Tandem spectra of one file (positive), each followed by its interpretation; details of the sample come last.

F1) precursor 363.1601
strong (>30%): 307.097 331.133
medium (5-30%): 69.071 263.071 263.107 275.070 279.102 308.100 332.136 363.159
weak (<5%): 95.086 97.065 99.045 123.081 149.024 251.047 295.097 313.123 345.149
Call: No confident match or formula. RT = 37.9 min

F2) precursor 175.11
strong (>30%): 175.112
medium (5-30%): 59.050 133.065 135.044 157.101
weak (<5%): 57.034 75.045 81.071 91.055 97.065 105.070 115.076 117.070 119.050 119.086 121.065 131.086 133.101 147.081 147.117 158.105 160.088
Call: Small ions: 157.101 C12H13+, 133.101 C10H13+, 131.086 C10H11+, 119.086 C9H11+, 115.076 C6H11O2+, 105.070 C8H9+, 97.065 C6H9O+. RT = 37.9 min

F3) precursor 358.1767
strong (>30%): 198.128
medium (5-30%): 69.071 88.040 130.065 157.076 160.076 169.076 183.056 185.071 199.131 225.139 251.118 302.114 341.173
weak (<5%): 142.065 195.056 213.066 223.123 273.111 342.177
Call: Small ions: 157.076 C10H9N2+, 130.065 C9H8N+, 88.040 C3H6NO2+. RT = 37.9 min

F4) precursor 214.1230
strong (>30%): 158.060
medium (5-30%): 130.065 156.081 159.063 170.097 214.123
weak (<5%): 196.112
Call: Small ions: 170.097 C12H12N+, 156.081 C11H10N+, 130.065 C9H8N+. RT = 37.9 min

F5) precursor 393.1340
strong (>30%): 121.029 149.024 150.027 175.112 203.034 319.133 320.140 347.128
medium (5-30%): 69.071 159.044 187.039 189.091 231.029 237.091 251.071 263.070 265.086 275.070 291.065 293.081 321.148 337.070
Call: Not annotated. RT = 37.9 min

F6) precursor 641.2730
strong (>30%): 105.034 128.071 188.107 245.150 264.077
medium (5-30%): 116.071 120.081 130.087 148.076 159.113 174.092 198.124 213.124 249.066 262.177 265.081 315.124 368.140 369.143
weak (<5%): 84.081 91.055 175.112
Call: Small ions: 159.113 C7H15N2O2+, 130.087 C6H12NO2+, 128.071 C6H10NO2+, 120.081 C8H10N+, 116.071 C5H10NO2+. RT = 37.9 min

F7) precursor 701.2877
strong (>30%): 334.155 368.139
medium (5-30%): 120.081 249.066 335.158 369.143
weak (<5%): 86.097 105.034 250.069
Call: Small ions: 120.081 C8H10N+. RT = 38.0 min

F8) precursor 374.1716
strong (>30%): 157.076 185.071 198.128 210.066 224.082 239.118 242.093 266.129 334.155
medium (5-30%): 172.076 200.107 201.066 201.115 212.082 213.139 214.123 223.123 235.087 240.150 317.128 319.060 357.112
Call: Small ions: 157.076 C10H9N2+. RT = 38.0 min

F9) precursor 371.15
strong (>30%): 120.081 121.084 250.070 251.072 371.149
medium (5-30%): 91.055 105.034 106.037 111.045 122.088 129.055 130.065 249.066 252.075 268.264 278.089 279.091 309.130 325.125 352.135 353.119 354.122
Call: Small ions: 130.065 C9H8N+, 129.055 C6H9O3+, 120.081 C8H10N+, 111.045 C6H7O2+. RT = 38.0 min

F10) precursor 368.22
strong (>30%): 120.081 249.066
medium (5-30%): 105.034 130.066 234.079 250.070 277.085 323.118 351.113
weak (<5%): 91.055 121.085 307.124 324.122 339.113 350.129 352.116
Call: Small ions: 130.066 C9H8N+, 120.081 C8H10N+. RT = 38.0 min

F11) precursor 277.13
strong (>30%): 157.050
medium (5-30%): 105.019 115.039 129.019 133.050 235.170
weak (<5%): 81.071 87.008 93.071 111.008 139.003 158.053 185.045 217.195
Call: Small ions: 157.050 C7H9O4+, 133.050 C5H9O4+, 129.019 C5H5O4+, 115.039 C5H7O3+, 105.019 C3H5O4+. RT = 38.1 min

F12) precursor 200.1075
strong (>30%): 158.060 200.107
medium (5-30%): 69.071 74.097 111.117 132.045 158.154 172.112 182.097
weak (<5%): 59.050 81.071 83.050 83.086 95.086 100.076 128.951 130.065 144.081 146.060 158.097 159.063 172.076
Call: Small ions: 172.112 C12H14N+, 130.065 C9H8N+. RT = 38.1 min

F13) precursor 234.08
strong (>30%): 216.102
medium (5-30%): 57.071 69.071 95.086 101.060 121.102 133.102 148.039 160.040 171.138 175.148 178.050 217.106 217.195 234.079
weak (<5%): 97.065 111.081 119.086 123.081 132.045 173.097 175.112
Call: Small ions: 101.060 C5H9O2+, 95.086 C7H11+. RT = 38.1 min

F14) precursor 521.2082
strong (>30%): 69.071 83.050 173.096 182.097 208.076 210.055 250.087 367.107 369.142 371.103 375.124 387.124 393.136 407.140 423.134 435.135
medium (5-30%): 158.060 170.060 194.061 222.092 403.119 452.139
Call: No annotation. RT = 38.2 min

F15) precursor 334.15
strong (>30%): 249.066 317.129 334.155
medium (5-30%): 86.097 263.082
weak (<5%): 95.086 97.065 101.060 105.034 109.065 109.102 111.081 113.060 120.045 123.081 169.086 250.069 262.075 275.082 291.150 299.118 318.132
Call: Small ions: 123.081 C8H11O+, 97.065 C6H9O+. RT = 38.2 min

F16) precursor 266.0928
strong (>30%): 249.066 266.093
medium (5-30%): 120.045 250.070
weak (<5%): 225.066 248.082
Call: No annotation. RT = 38.2 min

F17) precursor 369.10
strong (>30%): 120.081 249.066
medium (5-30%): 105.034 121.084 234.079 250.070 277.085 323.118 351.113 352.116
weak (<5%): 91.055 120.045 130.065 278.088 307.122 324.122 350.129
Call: Small ions: 120.081 C8H10N+. RT = 38.2 min

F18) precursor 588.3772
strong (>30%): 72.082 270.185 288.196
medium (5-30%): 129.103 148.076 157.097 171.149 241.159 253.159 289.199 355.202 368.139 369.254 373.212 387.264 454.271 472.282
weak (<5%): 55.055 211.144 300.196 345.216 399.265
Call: Small ions: 171.149 C9H19N2O+, 157.097 C7H13N2O2+, 129.103 C6H13N2O+. RT = 38.2 min

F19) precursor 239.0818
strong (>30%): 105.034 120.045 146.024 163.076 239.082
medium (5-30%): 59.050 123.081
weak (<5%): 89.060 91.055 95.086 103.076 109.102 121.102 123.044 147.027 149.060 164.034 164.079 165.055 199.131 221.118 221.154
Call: The ion at 120.045 would be the monomer if this is a proton-bound dimer. Small ions: 123.081 C8H11O+, 91.055 C7H7+, 89.060 C4H9O2+. RT = 38.2 min

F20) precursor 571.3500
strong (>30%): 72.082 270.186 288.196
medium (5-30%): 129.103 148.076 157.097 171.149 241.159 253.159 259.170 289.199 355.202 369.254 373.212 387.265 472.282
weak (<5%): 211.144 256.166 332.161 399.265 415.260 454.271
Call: Small ions: 171.149 C9H19N2O+, 157.097 C7H13N2O2+, 129.103 C6H13N2O+. RT = 38.2 min

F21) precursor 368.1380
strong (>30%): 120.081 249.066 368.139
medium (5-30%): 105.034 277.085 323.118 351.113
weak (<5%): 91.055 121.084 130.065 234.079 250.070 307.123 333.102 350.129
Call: Small ions: 120.081 C8H10N+. RT = 38.3 min

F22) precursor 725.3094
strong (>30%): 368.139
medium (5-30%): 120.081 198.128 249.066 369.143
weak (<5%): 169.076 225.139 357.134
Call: Small ions: 120.081 C8H10N+. RT = 38.3 min

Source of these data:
Organism: Aspergillus terreus
Acquired on: Q Exactive
Dataset: FAC-MS A terreus
